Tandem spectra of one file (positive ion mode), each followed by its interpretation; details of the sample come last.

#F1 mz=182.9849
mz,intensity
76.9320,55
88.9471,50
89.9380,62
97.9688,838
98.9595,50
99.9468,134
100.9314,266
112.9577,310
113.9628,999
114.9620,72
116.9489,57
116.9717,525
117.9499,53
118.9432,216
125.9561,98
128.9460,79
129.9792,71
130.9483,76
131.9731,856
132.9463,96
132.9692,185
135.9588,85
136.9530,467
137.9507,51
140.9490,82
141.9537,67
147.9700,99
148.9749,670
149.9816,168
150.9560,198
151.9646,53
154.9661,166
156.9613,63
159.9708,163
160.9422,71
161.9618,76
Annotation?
Likely inorganic or metal-containing ion. (p = 0.80). Observed at 12.4 min.

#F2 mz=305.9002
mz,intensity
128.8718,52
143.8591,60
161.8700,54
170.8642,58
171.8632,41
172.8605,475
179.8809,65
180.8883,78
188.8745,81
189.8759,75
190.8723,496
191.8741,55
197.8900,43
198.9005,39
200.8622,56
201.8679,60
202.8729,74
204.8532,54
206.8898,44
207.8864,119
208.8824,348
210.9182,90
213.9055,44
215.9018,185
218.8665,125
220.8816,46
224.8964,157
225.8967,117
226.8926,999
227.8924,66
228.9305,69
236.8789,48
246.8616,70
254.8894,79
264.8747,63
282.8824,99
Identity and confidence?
Likely inorganic or metal-containing ion. (p = 0.80). Observed at 12.3 min.

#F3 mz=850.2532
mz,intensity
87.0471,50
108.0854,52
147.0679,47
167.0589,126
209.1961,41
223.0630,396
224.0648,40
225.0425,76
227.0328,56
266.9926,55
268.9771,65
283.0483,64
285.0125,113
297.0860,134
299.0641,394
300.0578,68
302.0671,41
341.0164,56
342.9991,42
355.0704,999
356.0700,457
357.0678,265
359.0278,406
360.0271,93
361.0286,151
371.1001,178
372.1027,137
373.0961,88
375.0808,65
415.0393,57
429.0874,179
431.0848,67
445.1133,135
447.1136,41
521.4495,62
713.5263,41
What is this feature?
Likely siloxane background ion. (p = 0.95). Observed at 10.4 min.

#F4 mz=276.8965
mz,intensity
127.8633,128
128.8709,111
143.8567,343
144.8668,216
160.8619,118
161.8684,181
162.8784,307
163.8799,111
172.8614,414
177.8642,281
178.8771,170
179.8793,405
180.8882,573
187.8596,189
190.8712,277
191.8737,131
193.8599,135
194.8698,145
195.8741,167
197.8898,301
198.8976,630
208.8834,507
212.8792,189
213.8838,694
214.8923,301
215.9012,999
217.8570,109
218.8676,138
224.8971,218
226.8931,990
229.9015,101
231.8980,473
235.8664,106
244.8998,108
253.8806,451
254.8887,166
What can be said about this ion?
Likely inorganic or metal-containing ion. (p = 0.80). Observed at 12.4 min.

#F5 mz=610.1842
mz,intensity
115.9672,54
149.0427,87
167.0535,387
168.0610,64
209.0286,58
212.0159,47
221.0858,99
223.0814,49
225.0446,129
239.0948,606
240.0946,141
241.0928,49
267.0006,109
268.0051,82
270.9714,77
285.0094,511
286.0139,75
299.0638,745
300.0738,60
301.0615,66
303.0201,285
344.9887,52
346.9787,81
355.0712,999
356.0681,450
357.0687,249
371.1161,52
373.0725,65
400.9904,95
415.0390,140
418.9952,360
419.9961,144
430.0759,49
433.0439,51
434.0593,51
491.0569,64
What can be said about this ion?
Likely siloxane background ion. A better scan would help confirm this. (p = 0.93). Observed at 11.0 min.

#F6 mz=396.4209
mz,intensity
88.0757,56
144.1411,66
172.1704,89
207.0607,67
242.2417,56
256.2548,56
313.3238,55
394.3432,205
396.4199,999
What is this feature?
Best ion formula, uncertain: C26H54NO+. A better scan would help confirm this. Observed at 10.3 min.

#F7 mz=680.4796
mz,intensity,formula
383.1369,34,
439.2044,184,C26H32O4P+
440.2138,37,
495.2675,999,
496.2716,264,
497.2633,53,
551.3290,765,C34H48O4P+
551.4040,33,
552.3312,351,
553.3402,66,C34H50O4P+
607.3915,546,C38H56O4P+ loss of C4H11N
608.3981,262,C38H57O4P+•
609.3978,71,
663.4504,178,C42H64O4P+ loss of NH3
664.4575,146,C42H65O4P+•
Which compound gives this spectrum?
Best ion formula, uncertain: C42H67NO4P+. (p = 0.86). Observed at 11.2 min.

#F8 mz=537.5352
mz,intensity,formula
281.2969,122,
282.2795,999,C18H36NO+
283.2841,238,
284.2930,46,C18H38NO+
299.3026,176,
300.3031,39,
Identity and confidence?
Tentatively N-[2-(hexadecanoylamino)ethyl]hexadecanamide, CCCCCCCCCCCCCCCC(=O)NCCNC(=O)CCCCCCCCCCCCCCC or a related isomer (C34H68N2O2, [M+H]+). A better scan would help confirm this. (p = 0.70). Observed at 11.3 min.
Structure candidates for C34H68N2O2 [M+H]+, most likely first: N-[2-(hexadecanoylamino)ethyl]hexadecanamide, CCCCCCCCCCCCCCCC(=O)NCCNC(=O)CCCCCCCCCCCCCCC (70%) | not listed (30%)

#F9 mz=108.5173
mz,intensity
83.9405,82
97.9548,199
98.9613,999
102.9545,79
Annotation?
Likely inorganic or metal-containing ion. A better scan would help confirm this. (p = 0.73). Observed at 12.2 min.

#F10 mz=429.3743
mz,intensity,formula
94.0720,32,
130.0760,36,
135.0794,62,C9H11O+
137.0609,41,
137.1329,40,
149.0943,71,
149.1308,35,
150.0962,44,
151.0750,92,C9H11O2+
159.1160,60,C12H15+
161.0646,33,
163.1132,154,
164.0802,34,
165.0907,999,C10H13O2+
166.0979,75,
167.0697,64,
173.0992,55,
175.1092,81,
177.0919,180,
179.1085,38,
187.1068,44,
187.1480,40,C14H19+
190.1023,39,
191.1074,305,
201.1298,87,
203.1084,52,
203.1394,34,
205.1233,240,
207.1009,36,
215.1435,44,C15H19O+
219.1371,130,C14H19O2+
247.1680,41,C16H23O2+
261.1829,77,
318.2499,48,
412.3302,34,
429.3716,199,C29H49O2+ precursor
Best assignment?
Ion formula C29H49O2+; adduct and structure open. A better scan would help confirm this. (p = 0.97). Observed at 10.1 min.

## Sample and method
Source: Homo sapiens
Mass spectrometer: maXis
Sample metadata: extract: methanol-water (4:1); method: positive ESI, C18 RP-UPLC, maXis Impact, 5 uL injection; clinical group: healthy; material: breast milk
Accession: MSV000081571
